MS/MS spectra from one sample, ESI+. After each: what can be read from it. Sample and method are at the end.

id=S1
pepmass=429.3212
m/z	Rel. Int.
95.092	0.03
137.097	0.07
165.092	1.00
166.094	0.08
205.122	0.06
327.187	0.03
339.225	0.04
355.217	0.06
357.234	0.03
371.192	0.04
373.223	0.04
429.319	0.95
Ion formula probably C24H45O6+. This scan alone may not settle the call. (p = 0.70). RT 7.4 min.
Assigned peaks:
  137.097 C9H13O+
  165.092 C10H13O2+
  205.122 C13H17O2+
  429.319 precursor

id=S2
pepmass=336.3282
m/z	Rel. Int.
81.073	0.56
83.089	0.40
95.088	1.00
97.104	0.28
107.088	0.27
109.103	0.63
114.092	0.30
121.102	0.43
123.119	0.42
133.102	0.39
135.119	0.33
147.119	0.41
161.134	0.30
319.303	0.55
Composition C22H42NO+; not identified further. (p = 0.99). RT 8.8 min.
Assigned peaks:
  97.104 C7H13+
  107.088 C8H11+
  109.103 C8H13+
  114.092 C6H12NO+
  121.102 C9H13+
  123.119 C9H15+
  133.102 C10H13+
  135.119 C10H15+
  147.119 C11H15+
  161.134 C12H17+
  319.303 C22H39O+

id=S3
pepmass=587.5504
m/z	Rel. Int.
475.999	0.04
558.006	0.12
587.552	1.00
Composition C36H72N2NaO2+; not identified further. This ion alone may not settle the call. RT 9.5 min.

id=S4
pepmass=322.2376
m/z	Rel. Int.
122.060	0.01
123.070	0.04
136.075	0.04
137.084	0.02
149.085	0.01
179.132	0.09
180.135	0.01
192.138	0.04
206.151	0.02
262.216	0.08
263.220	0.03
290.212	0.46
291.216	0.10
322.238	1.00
Tentatively methyl 12-(5-hydroxy-6-methyl-2-pyridinyl)dodecanoate, COC(=O)CCCCCCCCCCCc1ccc(O)c(C)n1 or a related isomer (C19H31NO3, [M+H]+). (p = 0.51). RT 4.8 min.
Possible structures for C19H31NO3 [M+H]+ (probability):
  0.27 methyl 12-(5-hydroxy-6-methyl-2-pyridinyl)dodecanoate, COC(=O)CCCCCCCCCCCc1ccc(O)c(C)n1
  0.73 other
Assigned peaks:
  136.075 C8H10NO+
  192.138 C12H18NO+
  262.216 C17H28NO+
  290.212 C18H28NO2+
  322.238 precursor

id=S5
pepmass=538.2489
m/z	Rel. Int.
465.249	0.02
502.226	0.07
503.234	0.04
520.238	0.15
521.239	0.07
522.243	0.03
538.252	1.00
Ranked ion formulas (unconfirmed): C30H36NO8+, score 0.40. Precursor loses H2O to 520.238, 2 H2O to 502.226. RT 4.9 min.

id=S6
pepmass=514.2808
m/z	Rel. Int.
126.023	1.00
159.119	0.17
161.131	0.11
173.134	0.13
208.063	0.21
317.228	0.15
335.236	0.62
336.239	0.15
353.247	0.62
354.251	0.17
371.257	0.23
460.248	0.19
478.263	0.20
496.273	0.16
Ion C26H44NO7S+, likely [M+H]+ of C26H43NO7S; structure open. This scan alone may not settle the call. (p = 0.74). RT 4.2 min.
Possible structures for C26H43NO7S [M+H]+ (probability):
  0.14 CC(=CCC(=O)NCCS(=O)(=O)O)C1CCC2C3C(O)C(O)C4CC(O)CCC4(C)C3CCC12C (in silico)
  0.86 other
Assigned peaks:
  126.023 C2H8NO3S+
  159.119 C12H15+
  173.134 C13H17+
  335.236 C24H31O+
  353.247 C24H33O2+
  371.257 C24H35O3+
  478.263 C26H40NO5S+
  496.273 C26H42NO6S+

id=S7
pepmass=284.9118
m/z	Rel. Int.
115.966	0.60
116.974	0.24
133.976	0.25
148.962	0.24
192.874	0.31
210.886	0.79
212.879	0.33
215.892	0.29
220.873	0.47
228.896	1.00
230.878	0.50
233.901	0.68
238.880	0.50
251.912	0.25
Reads as inorganic or metal-containing ion. (p = 0.80). RT 11.0 min.

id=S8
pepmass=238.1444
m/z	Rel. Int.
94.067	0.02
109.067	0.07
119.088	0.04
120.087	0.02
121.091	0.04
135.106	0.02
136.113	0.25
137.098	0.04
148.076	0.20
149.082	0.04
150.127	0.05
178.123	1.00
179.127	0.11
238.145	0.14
Ion C13H20NO3+, likely [M+H]+ of C13H19NO3; structure open. (p = 0.85). RT 4.9 min.
Assigned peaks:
  109.067 C7H9O+
  136.113 C9H14N+
  137.098 C9H13O+
  148.076 C9H10NO+
  150.127 C10H16N+
  178.123 C11H16NO+
  238.145 precursor

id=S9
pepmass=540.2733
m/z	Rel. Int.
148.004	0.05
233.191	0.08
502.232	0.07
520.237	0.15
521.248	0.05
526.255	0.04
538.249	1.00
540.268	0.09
Ion formula probably C26H42N3O7S+. This scan alone may not settle the call. Much of the strong signal is not assigned to this ion. RT 4.8 min.

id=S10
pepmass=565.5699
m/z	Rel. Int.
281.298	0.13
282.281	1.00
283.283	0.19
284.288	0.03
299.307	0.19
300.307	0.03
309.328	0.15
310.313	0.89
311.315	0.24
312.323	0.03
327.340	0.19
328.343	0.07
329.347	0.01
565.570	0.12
Likely N-[2-(hexadecanoylamino)ethyl]octadecanamide, CCCCCCCCCCCCCCCCCC(=O)NCCNC(=O)CCCCCCCCCCCCCCC or a close isomer (C36H72N2O2, [M+H]+). Class: Fatty Acyls. (p = 0.73). RT 9.5 min.
Possible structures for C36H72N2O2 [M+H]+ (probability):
  0.73 N-[2-(hexadecanoylamino)ethyl]octadecanamide, CCCCCCCCCCCCCCCCCC(=O)NCCNC(=O)CCCCCCCCCCCCCCC
  0.27 other
Assigned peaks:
  281.298 C18H37N2+
  282.281 C18H36NO+
  299.307 C18H39N2O+
  309.328 C20H41N2+
  310.313 C20H40NO+
  327.340 C20H43N2O+
  565.570 precursor

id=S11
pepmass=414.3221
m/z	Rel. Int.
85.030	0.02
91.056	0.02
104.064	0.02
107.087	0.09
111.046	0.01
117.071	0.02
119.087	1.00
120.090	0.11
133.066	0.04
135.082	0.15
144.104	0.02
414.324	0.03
Ion formula probably C23H44NO5+. (p = 0.88). RT 5.8 min.
Assigned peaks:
  107.087 C8H11+
  119.087 C9H11+
  133.066 C9H9O+
  135.082 C9H11O+
  414.324 precursor

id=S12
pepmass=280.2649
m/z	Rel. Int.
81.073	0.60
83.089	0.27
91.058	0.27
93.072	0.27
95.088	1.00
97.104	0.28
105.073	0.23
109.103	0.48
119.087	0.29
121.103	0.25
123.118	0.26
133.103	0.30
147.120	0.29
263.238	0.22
Probably FA 18:2 amide, C18H33NO, as [M+H]+. (p = 0.77). RT 7.5 min.
Assigned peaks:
  93.072 C7H9+
  95.088 C7H11+
  109.103 C8H13+
  119.087 C9H11+
  121.103 C9H13+
  123.118 C9H15+
  133.103 C10H13+
  263.238 C18H31O+

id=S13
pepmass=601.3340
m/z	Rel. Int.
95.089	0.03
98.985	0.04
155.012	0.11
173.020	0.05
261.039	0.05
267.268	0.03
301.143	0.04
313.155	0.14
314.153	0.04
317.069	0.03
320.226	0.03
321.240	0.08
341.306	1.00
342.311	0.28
Probably LPI 18:0, C27H53O12P, as [M+H]+. (p = 0.77). RT 7.0 min.
Assigned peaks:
  155.012 C3H8O5P+
  173.020 C3H10O6P+
  313.155 C16H26O4P+
  341.306 C21H41O3+

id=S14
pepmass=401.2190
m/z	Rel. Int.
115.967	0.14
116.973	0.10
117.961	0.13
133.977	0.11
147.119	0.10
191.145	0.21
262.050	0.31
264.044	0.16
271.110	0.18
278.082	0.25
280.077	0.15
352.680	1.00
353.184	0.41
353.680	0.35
Reads as metal adduct ion. (p = 0.53). RT 11.4 min.

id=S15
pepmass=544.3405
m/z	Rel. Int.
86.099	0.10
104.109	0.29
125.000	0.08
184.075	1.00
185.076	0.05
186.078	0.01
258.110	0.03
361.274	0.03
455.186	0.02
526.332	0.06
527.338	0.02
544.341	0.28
Probably LPC 20:4, C28H50NO7P, as [M+H]+. (p = 0.89). RT 6.3 min.
Assigned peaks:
  125.000 C2H6O4P+
  526.332 C28H49NO6P+
  544.341 precursor

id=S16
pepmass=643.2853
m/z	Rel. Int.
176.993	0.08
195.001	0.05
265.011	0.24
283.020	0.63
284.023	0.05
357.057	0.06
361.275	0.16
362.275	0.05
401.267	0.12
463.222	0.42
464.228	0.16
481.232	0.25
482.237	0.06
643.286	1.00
A weak lead: LPI 20:4, C29H49O12P, [M+Na]+. (p = 0.57). RT 6.2 min.
Assigned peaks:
  176.993 C3H7NaO5P+
  463.222 C23H37NaO6P+
  643.286 precursor

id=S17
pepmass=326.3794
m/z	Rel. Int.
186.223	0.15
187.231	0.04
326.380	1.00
Didecyl-dimethylammonium, CCCCCCCCCC[N+](C)(C)CCCCCCCCCC or a close isomer (C22H48N, [M]+). (p = 0.96). RT 7.5 min.
Possible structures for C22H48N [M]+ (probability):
  0.96 Didecyl-dimethylammonium, CCCCCCCCCC[N+](C)(C)CCCCCCCCCC
  0.04 other
Assigned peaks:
  186.223 C12H28N+
  326.380 precursor

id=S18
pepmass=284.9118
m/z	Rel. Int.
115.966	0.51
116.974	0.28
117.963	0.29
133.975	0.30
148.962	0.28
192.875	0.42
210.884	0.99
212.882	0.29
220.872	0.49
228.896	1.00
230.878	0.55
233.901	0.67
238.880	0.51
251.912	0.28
Reads as inorganic or metal-containing ion. (p = 0.80). RT 10.4 min.

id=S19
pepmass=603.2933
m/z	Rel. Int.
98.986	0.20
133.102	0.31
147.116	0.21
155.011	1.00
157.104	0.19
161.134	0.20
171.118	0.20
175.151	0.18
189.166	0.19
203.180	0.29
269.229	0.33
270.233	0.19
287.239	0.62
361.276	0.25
Ion formula probably C29H48O11P+. (p = 0.69). RT 6.1 min.
Assigned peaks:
  98.986 H4O4P+
  133.102 C10H13+
  147.116 C11H15+
  155.011 C3H8O5P+
  157.104 C12H13+
  161.134 C12H17+
  171.118 C13H15+
  175.151 C13H19+
  189.166 C14H21+
  203.180 C15H23+
  269.229 C20H29+
  287.239 C20H31O+
  361.276 C23H37O3+

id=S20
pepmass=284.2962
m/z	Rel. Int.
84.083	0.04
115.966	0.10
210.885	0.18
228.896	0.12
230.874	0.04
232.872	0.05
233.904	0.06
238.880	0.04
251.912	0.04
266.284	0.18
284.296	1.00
Ion C18H38NO+, likely [M+H]+ of C18H37NO; structure open. RT 9.3 min.

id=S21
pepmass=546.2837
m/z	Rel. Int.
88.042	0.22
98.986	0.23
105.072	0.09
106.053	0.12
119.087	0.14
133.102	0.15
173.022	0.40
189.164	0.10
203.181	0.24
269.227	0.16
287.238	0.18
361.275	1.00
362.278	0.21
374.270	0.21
A weak lead: LPS 20:4, C26H44NO9P, [M+H]+. (p = 0.58). RT 6.2 min.
Assigned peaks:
  98.986 H4O4P+
  105.072 C8H9+
  119.087 C9H11+
  133.102 C10H13+
  173.022 C3H10O6P+
  189.164 C14H21+
  203.181 C15H23+
  269.227 C20H29+
  287.238 C20H31O+
  361.275 C23H37O3+
  374.270 C23H36NO3+

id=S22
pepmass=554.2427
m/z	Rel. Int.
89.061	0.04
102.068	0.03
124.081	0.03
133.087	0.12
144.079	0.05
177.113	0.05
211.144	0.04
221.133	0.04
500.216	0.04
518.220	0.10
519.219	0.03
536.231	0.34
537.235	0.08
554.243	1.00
Precursor loses H2O to 536.231, 2 H2O to 518.220, 3 H2O to 500.216. Fragments with one fitting formula: 89.061 C4H9O2+. RT 4.0 min.

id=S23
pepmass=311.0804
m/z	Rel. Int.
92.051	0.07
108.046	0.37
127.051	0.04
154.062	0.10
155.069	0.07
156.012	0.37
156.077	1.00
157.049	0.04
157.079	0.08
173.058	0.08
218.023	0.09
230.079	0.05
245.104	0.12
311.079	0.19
Likely Sulfadimethoxine, COc1cc(NS(=O)(=O)c2ccc(N)cc2)nc(OC)n1 (C12H14N4O4S, [M+H]+). Class: Benzene and substituted derivatives. (p = 0.79). RT 3.9 min.
Possible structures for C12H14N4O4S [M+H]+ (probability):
  0.79 Sulfadimethoxine, COc1cc(NS(=O)(=O)c2ccc(N)cc2)nc(OC)n1
  0.09 sulphamoprine, COc1cc(OC)nc(NS(=O)(=O)c2ccc(N)cc2)n1
  0.05 Sulfadoxine, COc1ncnc(NS(=O)(=O)c2ccc(N)cc2)c1OC
  0.07 other
Assigned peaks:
  92.051 C6H6N+
  108.046 C6H6NO+
  154.062 C6H8N3O2+
  156.012 C6H6NO2S+
  156.077 C6H10N3O2+
  173.058 C6H9N2O4+
  218.023 C6H8N3O4S+
  245.104 C12H13N4O2+
  311.079 precursor

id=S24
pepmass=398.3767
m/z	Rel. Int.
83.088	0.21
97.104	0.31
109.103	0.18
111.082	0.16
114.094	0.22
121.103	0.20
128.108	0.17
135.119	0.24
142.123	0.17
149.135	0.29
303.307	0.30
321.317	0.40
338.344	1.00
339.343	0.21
Ranked ion formulas (unconfirmed): C23H48N3O2+, score 0.11. Fragments with one fitting formula: 149.135 C11H17+, 135.119 C10H15+, 121.103 C9H13+, 109.103 C8H13+, 83.088 C6H11+. RT 9.2 min.

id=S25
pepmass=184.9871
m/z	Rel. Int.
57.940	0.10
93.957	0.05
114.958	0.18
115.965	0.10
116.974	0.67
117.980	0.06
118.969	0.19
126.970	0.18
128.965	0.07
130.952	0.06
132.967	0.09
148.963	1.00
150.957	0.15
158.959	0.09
Reads as inorganic or metal-containing ion. (p = 0.80). RT 11.1 min.

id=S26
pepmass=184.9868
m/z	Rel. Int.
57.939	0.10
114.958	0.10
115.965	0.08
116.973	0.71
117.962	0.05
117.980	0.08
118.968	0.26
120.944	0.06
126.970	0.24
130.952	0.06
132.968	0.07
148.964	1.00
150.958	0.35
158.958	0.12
Reads as inorganic or metal-containing ion. (p = 0.80). RT 11.6 min.

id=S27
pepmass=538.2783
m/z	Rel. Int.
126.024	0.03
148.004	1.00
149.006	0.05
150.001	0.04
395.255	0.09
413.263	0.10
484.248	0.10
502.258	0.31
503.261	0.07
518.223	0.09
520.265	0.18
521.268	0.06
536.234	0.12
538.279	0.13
Ion C26H45NNaO7S+, likely [M+Na]+ of C26H45NO7S; structure open. This scan alone may not settle the call. (p = 0.90). RT 4.0 min.
Possible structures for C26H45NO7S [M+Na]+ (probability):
  0.30 taurohyocholic acid, CC(CCC(=O)NCCS(=O)(=O)O)C1CCC2C3C(O)C(O)C4CC(O)CCC4(C)C3CCC12C
  0.03 CC(CCC(=O)NCCS(=O)(=O)O)C1CCC2C3C(O)CC4CC(O)CCC4(C)C3C(O)CC12C
  0.03 CC(CCC(=O)NCCS(=O)(=O)O)C1CCC2C3CC(O)C4CC(O)CCC4(C)C3CC(O)C12C
  0.64 other

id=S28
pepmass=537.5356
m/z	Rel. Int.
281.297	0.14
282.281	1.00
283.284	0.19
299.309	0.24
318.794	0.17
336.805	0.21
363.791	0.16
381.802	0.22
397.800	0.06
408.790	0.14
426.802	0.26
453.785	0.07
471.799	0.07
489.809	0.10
Tentatively N-[2-(hexadecanoylamino)ethyl]hexadecanamide, CCCCCCCCCCCCCCCC(=O)NCCNC(=O)CCCCCCCCCCCCCCC or a related isomer (C34H68N2O2, [M+H]+). Class: Fatty Acyls. (p = 0.65). RT 11.4 min.
Possible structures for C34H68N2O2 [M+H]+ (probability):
  0.65 N-[2-(hexadecanoylamino)ethyl]hexadecanamide, CCCCCCCCCCCCCCCC(=O)NCCNC(=O)CCCCCCCCCCCCCCC
  0.35 other
Assigned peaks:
  281.297 C18H37N2+
  282.281 C18H36NO+
  299.309 C18H39N2O+

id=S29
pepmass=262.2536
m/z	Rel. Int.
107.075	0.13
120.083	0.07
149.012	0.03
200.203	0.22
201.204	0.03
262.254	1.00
Ion formula probably C18H32N+. RT 6.2 min.

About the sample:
Sample origin: Mus musculus
Acquired on: impact
Preparation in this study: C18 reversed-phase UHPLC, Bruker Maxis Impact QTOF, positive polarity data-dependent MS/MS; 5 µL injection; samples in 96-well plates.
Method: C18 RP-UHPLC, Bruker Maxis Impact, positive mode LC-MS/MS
